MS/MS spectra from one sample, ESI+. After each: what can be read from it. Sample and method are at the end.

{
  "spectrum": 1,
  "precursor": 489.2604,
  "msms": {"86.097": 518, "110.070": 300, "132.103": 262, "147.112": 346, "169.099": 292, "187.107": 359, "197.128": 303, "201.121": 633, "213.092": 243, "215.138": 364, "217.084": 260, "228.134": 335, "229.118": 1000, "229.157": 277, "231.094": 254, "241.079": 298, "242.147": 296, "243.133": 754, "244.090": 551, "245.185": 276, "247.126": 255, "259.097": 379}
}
Small ions: 147.112 C6H15N2O2+. Eluted at 2.9 min.

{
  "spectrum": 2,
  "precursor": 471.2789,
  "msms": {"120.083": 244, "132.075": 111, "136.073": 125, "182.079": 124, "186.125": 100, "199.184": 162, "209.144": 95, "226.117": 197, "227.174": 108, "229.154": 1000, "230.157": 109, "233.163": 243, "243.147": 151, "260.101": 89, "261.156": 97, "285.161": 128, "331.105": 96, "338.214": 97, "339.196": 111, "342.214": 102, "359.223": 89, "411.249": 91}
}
Unassigned. Eluted at 4.6 min.

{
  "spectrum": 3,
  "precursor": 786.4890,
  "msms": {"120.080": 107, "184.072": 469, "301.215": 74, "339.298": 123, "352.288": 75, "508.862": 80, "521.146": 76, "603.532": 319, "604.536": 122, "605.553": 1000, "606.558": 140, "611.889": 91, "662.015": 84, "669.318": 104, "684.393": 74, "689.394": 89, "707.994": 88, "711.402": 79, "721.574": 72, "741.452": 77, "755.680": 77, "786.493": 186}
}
Ion formula probably C41H73NO11P+. Eluted at 5.6 min.

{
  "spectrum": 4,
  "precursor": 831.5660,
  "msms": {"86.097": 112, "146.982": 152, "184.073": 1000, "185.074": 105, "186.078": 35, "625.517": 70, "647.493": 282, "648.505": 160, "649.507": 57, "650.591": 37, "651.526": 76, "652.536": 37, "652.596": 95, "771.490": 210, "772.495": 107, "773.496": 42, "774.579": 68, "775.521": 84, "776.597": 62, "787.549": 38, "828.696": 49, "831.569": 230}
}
Ion formula probably C46H82NNaO8P+. What was isolated is the M+1 isotope of that ion. Confidence 0.72. Eluted at 13.0 min.

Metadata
Organism: Homo sapiens
Mass spectrometer: maXis
Material: sputum
Extract: ethyl acetate and methanol
Method: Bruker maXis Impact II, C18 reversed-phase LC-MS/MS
Clinical group: cystic fibrosis
Data set: Longitudinal CF Sputum Samples
